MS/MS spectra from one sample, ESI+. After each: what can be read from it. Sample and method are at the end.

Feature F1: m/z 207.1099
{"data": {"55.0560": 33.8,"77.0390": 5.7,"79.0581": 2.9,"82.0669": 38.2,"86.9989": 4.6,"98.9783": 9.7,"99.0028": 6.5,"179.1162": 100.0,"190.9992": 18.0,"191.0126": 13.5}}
Precursor loses CO to 179.1162. Formula: undetermined. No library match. Observed at 353 s.

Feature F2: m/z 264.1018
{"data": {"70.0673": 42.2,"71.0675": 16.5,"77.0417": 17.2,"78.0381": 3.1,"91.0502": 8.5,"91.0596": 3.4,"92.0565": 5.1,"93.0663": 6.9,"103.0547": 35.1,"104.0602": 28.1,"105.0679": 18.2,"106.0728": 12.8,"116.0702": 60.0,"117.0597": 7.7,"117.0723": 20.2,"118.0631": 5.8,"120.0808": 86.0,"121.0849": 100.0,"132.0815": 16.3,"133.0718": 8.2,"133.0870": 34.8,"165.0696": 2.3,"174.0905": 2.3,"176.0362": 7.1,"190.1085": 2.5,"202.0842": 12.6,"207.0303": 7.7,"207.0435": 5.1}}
Fragments with one fitting formula: 132.0815 C9H10N+, 116.0702 C5H10NO2+, 103.0547 C8H7+. Formula: undetermined. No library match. Observed at 353 s.

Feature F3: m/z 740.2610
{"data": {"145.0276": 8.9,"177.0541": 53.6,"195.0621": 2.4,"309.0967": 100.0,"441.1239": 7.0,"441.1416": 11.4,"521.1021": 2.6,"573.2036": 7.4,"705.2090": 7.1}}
[M+NH4]+ of C30H42O20; a weak lead is COc1cc(C=CC(=O)OCC2OC(OC3C(OC4OCC(OC5OCC(O)C(O)C5O)C(O)C4O)COC(O)C3O)C(O)C2O)ccc1O or something close to it. Class: Cinnamic acids and derivatives. Confidence 0.51. Observed at 354 s.
Assigned peaks: 573.2036: C22H37O17+; 441.1416: C20H25O11+; 441.1239: C16H25O14+; 309.0967: C15H17O7+; 177.0541: C10H9O3+; 145.0276: C9H5O2+
Candidates for C30H42O20 [M+NH4]+, with the chance of each: COc1cc(C=CC(=O)OCC2OC(OC3C(O)COC(OC4COC(O)C(O)C4O)C3O)C(OC3OCC(O)C(O)C3O)C2O)ccc1O: 16%; COc1cc(C=CC(=O)OCC2OC(OC3C(OC4OCC(O)C(O)C4O)COC(OC(CO)C(O)C(O)C=O)C3O)C(O)C2O)ccc1O: 15%; COc1cc(C=CC(=O)OCC2OC(OC3C(O)COC(OC4COC(OC5COC(O)C(O)C5O)C(O)C4O)C3O)C(O)C2O)ccc1O: 11%; COc1cc(C=CC(=O)OCC2OC(OC3C(OC4OCC(OC5OCC(O)C(O)C5O)C(O)C4O)COC(O)C3O)C(O)C2O)ccc1O: 5%; COc1cc(C=CC(=O)OCC2OC(OC3C(OC4OCC(O)C(O)C4O)COC(OC4COC(O)C(O)C4O)C3O)C(O)C2O)ccc1O (in silico): 3%; not listed: 50%

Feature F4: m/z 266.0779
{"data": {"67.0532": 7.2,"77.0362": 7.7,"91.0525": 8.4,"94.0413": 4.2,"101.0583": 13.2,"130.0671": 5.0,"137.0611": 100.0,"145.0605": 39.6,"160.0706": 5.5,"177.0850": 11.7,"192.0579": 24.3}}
Ion formula C14H13NNaO3+; adduct and structure open. This ion alone may not settle the call. Observed at 355 s.

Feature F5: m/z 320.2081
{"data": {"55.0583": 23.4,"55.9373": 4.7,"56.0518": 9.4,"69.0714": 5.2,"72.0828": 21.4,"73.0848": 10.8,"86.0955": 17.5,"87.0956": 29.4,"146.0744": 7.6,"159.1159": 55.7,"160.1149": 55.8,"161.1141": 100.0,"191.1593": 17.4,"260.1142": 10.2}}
Tentative composition C14H28N3O5+. The selected precursor is its M+2 isotope peak. Observed at 355 s.

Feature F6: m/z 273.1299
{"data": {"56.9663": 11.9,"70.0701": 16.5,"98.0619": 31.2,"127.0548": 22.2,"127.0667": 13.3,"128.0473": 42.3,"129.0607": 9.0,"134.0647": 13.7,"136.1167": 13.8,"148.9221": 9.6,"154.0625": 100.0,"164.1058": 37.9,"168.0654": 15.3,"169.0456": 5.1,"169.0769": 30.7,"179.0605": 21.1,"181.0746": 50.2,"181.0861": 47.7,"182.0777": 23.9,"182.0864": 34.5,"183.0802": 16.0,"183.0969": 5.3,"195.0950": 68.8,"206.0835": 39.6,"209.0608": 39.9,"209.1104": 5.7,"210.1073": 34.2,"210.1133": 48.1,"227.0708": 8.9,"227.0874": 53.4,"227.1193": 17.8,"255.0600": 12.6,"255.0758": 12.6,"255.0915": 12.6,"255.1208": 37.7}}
Precursor loses H2O to 255.1208. Fragments with one fitting formula: 127.0548 C10H7+. Formula: undetermined. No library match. Observed at 356 s.

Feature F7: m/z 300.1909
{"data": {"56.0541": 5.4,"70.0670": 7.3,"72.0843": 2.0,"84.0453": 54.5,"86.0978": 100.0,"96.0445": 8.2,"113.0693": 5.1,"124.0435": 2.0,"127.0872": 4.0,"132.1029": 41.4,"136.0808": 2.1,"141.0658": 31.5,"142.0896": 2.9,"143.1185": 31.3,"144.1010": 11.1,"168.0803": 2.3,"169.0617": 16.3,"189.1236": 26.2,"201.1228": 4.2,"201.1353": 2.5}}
Ion formula C14H26N3O4+; adduct and structure open. This ion alone may not settle the call. Confidence 0.97. Observed at 357 s.
Assigned peaks: 201.1228: C9H17N2O3+ (C5H9NO lost); 189.1236: C8H17N2O3+; 169.0617: C7H9N2O3+; 144.1010: C7H14NO2+; 143.1185: C7H15N2O+; 141.0658: C6H9N2O2+; 132.1029: C6H14NO2+; 127.0872: C6H11N2O+; 96.0445: C5H6NO+; 84.0453: C4H6NO+

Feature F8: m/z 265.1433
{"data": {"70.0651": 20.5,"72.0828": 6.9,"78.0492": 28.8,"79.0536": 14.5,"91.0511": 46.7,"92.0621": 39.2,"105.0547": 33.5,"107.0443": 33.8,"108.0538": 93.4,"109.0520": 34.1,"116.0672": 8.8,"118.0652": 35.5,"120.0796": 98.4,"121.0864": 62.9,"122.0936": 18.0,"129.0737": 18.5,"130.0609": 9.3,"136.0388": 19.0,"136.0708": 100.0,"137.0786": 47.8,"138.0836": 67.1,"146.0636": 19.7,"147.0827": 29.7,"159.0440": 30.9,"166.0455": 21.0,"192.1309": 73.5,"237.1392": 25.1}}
Fragments with one fitting formula: 121.0864 C5H13O3+, 118.0652 C8H8N+, 105.0547 C4H9O3+, 70.0651 C4H8N+. Formula: undetermined. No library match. Observed at 360 s.

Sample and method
Source given for the study: vinegar
Acquired on: Agilent 5977B,  TripleTOF5600
Material: commercial vinegar
Title: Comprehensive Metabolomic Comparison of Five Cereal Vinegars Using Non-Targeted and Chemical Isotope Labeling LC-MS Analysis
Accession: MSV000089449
